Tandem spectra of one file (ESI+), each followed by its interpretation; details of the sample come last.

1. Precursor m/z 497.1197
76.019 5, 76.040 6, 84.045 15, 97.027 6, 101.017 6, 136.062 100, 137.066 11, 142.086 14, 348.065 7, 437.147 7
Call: Tentative composition C18H22N6O9P+. (p = 0.58). Retention 141 s.
Chance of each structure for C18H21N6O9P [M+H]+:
  0.39 2-Amino-3-hydroxy-4-methylbenzoyl-AMP, Cc1ccc(C(=O)OP(=O)(O)OCC2OC(n3cnc4c(N)ncnc43)C(O)C2O)c(N)c1O
  0.61 not listed
Assigned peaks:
  76.040 C2H6NO2+
  84.045 C4H6NO+

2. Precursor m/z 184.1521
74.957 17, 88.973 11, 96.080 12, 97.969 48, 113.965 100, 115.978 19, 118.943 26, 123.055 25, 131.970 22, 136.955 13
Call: Likely inorganic or metal-containing ion. A better scan would help confirm this. (p = 0.78). Retention 65 s.

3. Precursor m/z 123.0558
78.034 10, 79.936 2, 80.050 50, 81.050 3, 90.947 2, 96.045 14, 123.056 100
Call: Likely Nicotinamide, NC(=O)c1cccnc1 (C6H6N2O, [M+H]+). Class: Pyridines and derivatives. (p = 0.90). Retention 155 s.
Chance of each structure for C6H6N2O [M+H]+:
  0.90 Nicotinamide, NC(=O)c1cccnc1
  0.10 not listed
Assigned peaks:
  78.034 C5H4N+ (loss of CH3NO)
  80.050 C5H6N+ (loss of HNCO)
  96.045 C5H6NO+ (loss of HCN)
  123.056 C6H7N2O+ precursor

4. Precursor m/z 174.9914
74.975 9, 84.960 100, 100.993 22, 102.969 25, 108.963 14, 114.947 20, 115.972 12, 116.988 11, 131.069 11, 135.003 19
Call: Likely inorganic or metal-containing ion. A better scan would help confirm this. (p = 0.74). Retention 103 s.

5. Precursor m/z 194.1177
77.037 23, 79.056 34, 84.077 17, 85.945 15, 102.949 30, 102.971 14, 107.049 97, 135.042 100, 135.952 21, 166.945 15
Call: The ion is C11H16NO2+. Much of the strong signal is not assigned to this ion. Retention 143 s.

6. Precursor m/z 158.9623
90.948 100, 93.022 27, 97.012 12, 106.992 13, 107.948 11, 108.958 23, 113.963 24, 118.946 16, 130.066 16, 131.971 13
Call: Likely inorganic or metal-containing ion. (p = 0.80). Retention 96 s.

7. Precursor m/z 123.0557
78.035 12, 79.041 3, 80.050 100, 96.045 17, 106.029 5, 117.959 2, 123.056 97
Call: Likely Nicotinamide, NC(=O)c1cccnc1 (C6H6N2O, [M+H]+). (p = 0.90). Retention 176 s.
Chance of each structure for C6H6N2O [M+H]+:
  0.90 Nicotinamide, NC(=O)c1cccnc1
  0.10 not listed
Assigned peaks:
  78.035 C5H4N+ (loss of CH3NO)
  80.050 C5H6N+ (loss of HNCO)
  96.045 C5H6NO+ (loss of HCN)
  106.029 C6H4NO+ (loss of NH3)
  123.056 C6H7N2O+ precursor

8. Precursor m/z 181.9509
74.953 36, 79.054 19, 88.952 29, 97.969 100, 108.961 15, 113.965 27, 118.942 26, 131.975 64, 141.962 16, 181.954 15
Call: Likely inorganic or metal-containing ion. A better scan would help confirm this. (p = 0.78). Retention 79 s.

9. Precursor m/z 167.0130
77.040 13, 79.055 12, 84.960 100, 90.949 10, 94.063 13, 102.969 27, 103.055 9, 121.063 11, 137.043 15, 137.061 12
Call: Reads as calcium adduct ion (CaC5H7N2O2+). A better scan would help confirm this. (p = 0.83). Retention 63 s.

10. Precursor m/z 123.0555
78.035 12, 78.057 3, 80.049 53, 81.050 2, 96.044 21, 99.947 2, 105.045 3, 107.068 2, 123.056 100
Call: Likely Nicotinamide, NC(=O)c1cccnc1 (C6H6N2O, [M+H]+). Class: Pyridines and derivatives. (p = 0.90). Retention 154 s.
Chance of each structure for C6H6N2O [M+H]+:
  0.90 Nicotinamide, NC(=O)c1cccnc1
  0.10 not listed
Assigned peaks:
  78.035 C5H4N+ (loss of CH3NO)
  80.049 C5H6N+ (loss of HNCO)
  96.044 C5H6NO+ (loss of HCN)
  105.045 C6H5N2+ (loss of H2O)
  123.056 C6H7N2O+ precursor

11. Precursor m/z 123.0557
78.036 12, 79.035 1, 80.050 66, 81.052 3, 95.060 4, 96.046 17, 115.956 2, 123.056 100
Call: Likely Nicotinamide, NC(=O)c1cccnc1 (C6H6N2O, [M+H]+). Class: Pyridines and derivatives. (p = 0.89). Retention 173 s.
Chance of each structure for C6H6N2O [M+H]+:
  0.89 Nicotinamide, NC(=O)c1cccnc1
  0.11 not listed
Assigned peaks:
  80.050 C5H6N+ (loss of HNCO)
  95.060 C5H7N2+ (loss of CO)
  96.046 C5H6NO+ (loss of HCN)
  123.056 C6H7N2O+ precursor

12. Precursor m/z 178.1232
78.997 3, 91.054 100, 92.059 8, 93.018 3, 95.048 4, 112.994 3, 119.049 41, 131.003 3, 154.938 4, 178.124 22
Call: The ion is C11H16NO+. A better scan would help confirm this. (p = 0.97). Retention 140 s.
Assigned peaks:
  91.054 C7H7+ (loss of C4H9NO)
  119.049 C8H7O+ (loss of C3H9N)
  178.124 C11H16NO+ precursor

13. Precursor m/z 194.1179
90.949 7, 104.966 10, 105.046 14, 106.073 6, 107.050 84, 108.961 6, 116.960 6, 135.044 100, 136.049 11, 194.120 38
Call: The ion is C11H16NO2+. A better scan would help confirm this. (p = 0.98). Retention 138 s.
Assigned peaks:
  107.050 C7H7O+ (loss of C4H9NO)
  135.044 C8H7O2+ (loss of C3H9N)
  194.120 C11H16NO2+ precursor

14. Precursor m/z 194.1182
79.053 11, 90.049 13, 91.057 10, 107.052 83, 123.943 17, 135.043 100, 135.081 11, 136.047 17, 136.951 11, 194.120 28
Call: The ion is C11H16NO2+. A better scan would help confirm this. Retention 140 s.

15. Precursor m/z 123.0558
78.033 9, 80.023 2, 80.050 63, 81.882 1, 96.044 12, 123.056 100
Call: Likely Nicotinamide, NC(=O)c1cccnc1 (C6H6N2O, [M+H]+). Class: Pyridines and derivatives. (p = 0.89). Retention 158 s.
Chance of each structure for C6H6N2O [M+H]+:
  0.89 Nicotinamide, NC(=O)c1cccnc1
  0.11 not listed
Assigned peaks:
  78.033 C5H4N+ (loss of CH3NO)
  80.050 C5H6N+ (loss of HNCO)
  96.044 C5H6NO+ (loss of HCN)
  123.056 C6H7N2O+ precursor

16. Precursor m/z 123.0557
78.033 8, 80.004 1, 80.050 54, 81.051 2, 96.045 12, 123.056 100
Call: Likely Nicotinamide, NC(=O)c1cccnc1 (C6H6N2O, [M+H]+). Class: Pyridines and derivatives. (p = 0.90). Retention 85 s.
Chance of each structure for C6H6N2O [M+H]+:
  0.90 Nicotinamide, NC(=O)c1cccnc1
  0.10 not listed
Assigned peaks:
  78.033 C5H4N+ (loss of CH3NO)
  80.050 C5H6N+ (loss of HNCO)
  96.045 C5H6NO+ (loss of HCN)
  123.056 C6H7N2O+ precursor

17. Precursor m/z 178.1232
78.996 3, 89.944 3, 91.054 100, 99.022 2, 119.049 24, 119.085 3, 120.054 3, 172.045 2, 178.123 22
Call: The ion is C11H16NO+. A better scan would help confirm this. (p = 0.97). Retention 139 s.
Assigned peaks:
  91.054 C7H7+ (loss of C4H9NO)
  119.049 C8H7O+ (loss of C3H9N)
  178.123 C11H16NO+ precursor

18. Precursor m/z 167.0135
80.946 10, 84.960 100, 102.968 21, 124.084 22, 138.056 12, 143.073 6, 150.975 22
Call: Likely inorganic or metal-containing ion. A better scan would help confirm this. (p = 0.73). Retention 65 s.

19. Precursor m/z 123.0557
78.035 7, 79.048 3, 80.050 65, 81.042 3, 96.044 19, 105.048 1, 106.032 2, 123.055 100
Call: Likely Nicotinamide, NC(=O)c1cccnc1 (C6H6N2O, [M+H]+). Class: Pyridines and derivatives. (p = 0.90). Retention 158 s.
Chance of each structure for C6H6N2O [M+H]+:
  0.90 Nicotinamide, NC(=O)c1cccnc1
  0.10 not listed
Assigned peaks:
  78.035 C5H4N+ (loss of CH3NO)
  80.050 C5H6N+ (loss of HNCO)
  96.044 C5H6NO+ (loss of HCN)
  123.055 C6H7N2O+ precursor

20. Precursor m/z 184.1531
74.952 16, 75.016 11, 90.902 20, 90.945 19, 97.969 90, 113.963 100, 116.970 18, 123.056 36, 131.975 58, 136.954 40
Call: Likely inorganic or metal-containing ion. (p = 0.80). Retention 70 s.

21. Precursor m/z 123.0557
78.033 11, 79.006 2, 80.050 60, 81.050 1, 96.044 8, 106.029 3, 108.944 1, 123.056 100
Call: Likely Nicotinamide, NC(=O)c1cccnc1 (C6H6N2O, [M+H]+). (p = 0.90). Retention 156 s.
Chance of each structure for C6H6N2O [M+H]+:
  0.90 Nicotinamide, NC(=O)c1cccnc1
  0.10 not listed
Assigned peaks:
  78.033 C5H4N+ (loss of CH3NO)
  80.050 C5H6N+ (loss of HNCO)
  96.044 C5H6NO+ (loss of HCN)
  106.029 C6H4NO+ (loss of NH3)
  123.056 C6H7N2O+ precursor

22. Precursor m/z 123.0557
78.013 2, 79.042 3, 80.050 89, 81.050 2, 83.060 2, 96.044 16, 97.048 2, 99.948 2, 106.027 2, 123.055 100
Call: Likely Nicotinamide, NC(=O)c1cccnc1 (C6H6N2O, [M+H]+). Class: Pyridines and derivatives. A better scan would help confirm this. (p = 0.80). Retention 171 s.
Chance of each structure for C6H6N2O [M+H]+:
  0.80 Nicotinamide, NC(=O)c1cccnc1
  0.20 not listed
Assigned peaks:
  80.050 C5H6N+ (loss of HNCO)
  96.044 C5H6NO+ (loss of HCN)
  123.055 C6H7N2O+ precursor

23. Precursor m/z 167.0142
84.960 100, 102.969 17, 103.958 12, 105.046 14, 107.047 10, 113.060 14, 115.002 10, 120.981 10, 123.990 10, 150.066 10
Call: Reads as calcium adduct ion (CaC5H7N2O2+). A better scan would help confirm this. (p = 0.67). Retention 107 s.

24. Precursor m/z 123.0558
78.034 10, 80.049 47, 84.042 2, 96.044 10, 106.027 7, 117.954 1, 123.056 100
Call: Likely Nicotinamide, NC(=O)c1cccnc1 (C6H6N2O, [M+H]+). Class: Pyridines and derivatives. (p = 0.89). Retention 170 s.
Chance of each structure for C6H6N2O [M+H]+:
  0.89 Nicotinamide, NC(=O)c1cccnc1
  0.11 not listed
Assigned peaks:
  78.034 C5H4N+ (loss of CH3NO)
  80.049 C5H6N+ (loss of HNCO)
  96.044 C5H6NO+ (loss of HCN)
  123.056 C6H7N2O+ precursor

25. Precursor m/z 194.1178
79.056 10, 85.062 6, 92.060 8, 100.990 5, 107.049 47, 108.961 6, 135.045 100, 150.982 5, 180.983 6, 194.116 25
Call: The ion is C11H16NO2+. A better scan would help confirm this. (p = 0.97). Retention 139 s.
Assigned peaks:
  107.049 C7H7O+ (loss of C4H9NO)
  135.045 C8H7O2+ (loss of C3H9N)
  194.116 C11H16NO2+ precursor

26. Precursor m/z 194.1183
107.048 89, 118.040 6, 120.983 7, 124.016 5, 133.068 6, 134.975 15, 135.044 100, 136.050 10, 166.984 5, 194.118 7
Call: The ion is C11H16NO2+. A better scan would help confirm this. (p = 0.97). Retention 137 s.
Assigned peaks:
  107.048 C7H7O+ (loss of C4H9NO)
  135.044 C8H7O2+ (loss of C3H9N)
  194.118 C11H16NO2+ precursor

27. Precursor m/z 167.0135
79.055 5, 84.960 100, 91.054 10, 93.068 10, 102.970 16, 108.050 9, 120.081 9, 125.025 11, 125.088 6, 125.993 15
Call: Likely inorganic or metal-containing ion. A better scan would help confirm this. (p = 0.75). Retention 74 s.

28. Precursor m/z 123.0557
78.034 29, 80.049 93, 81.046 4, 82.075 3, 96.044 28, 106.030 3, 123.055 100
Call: Likely Nicotinamide, NC(=O)c1cccnc1 (C6H6N2O, [M+H]+). Class: Pyridines and derivatives. (p = 0.90). Retention 161 s.
Chance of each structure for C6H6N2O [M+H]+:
  0.90 Nicotinamide, NC(=O)c1cccnc1
  0.10 not listed
Assigned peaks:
  78.034 C5H4N+ (loss of CH3NO)
  80.049 C5H6N+ (loss of HNCO)
  96.044 C5H6NO+ (loss of HCN)
  123.055 C6H7N2O+ precursor

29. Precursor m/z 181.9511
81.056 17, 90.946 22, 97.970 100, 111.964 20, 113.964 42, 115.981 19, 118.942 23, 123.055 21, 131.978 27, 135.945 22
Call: Likely inorganic or metal-containing ion. A better scan would help confirm this. (p = 0.78). Retention 72 s.

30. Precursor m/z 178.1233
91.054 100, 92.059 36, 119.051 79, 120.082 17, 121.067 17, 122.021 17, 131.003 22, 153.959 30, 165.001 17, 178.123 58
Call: Likely formula C11H15NO ([M+H]+, ion C11H16NO+). Much of the strong signal is not assigned to this ion. Retention 136 s.

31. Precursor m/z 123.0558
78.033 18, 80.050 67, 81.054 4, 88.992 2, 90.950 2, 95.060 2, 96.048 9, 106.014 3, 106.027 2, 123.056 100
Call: Likely Nicotinamide, NC(=O)c1cccnc1 (C6H6N2O, [M+H]+). Class: Pyridines and derivatives. (p = 0.90). Retention 160 s.
Chance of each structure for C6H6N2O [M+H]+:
  0.90 Nicotinamide, NC(=O)c1cccnc1
  0.10 not listed
Assigned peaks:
  78.033 C5H4N+ (loss of CH3NO)
  80.050 C5H6N+ (loss of HNCO)
  123.056 C6H7N2O+ precursor

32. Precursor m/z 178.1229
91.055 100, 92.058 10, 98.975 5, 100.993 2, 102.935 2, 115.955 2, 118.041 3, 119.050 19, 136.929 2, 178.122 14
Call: Tentative composition C11H16NO+. A better scan would help confirm this. (p = 0.88). Retention 138 s.
Assigned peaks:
  91.055 C7H7+ (loss of C4H9NO)
  119.050 C8H7O+ (loss of C3H9N)
  178.122 C11H16NO+ precursor

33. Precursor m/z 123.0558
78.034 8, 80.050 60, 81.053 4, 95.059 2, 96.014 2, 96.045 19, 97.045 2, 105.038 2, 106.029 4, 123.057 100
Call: Likely Nicotinamide, NC(=O)c1cccnc1 (C6H6N2O, [M+H]+). Class: Pyridines and derivatives. (p = 0.90). Retention 156 s.
Chance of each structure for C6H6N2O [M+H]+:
  0.90 Nicotinamide, NC(=O)c1cccnc1
  0.10 not listed
Assigned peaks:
  78.034 C5H4N+ (loss of CH3NO)
  80.050 C5H6N+ (loss of HNCO)
  96.045 C5H6NO+ (loss of HCN)
  106.029 C6H4NO+ (loss of NH3)
  123.057 C6H7N2O+ precursor

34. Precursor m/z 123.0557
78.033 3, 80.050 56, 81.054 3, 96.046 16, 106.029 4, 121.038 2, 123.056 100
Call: Likely Nicotinamide, NC(=O)c1cccnc1 (C6H6N2O, [M+H]+). Class: Pyridines and derivatives. (p = 0.90). Retention 155 s.
Chance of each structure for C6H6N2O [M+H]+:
  0.90 Nicotinamide, NC(=O)c1cccnc1
  0.10 not listed
Assigned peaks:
  78.033 C5H4N+ (loss of CH3NO)
  80.050 C5H6N+ (loss of HNCO)
  96.046 C5H6NO+ (loss of HCN)
  106.029 C6H4NO+ (loss of NH3)
  123.056 C6H7N2O+ precursor

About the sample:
MS platform: maXis
Run type: blank
Data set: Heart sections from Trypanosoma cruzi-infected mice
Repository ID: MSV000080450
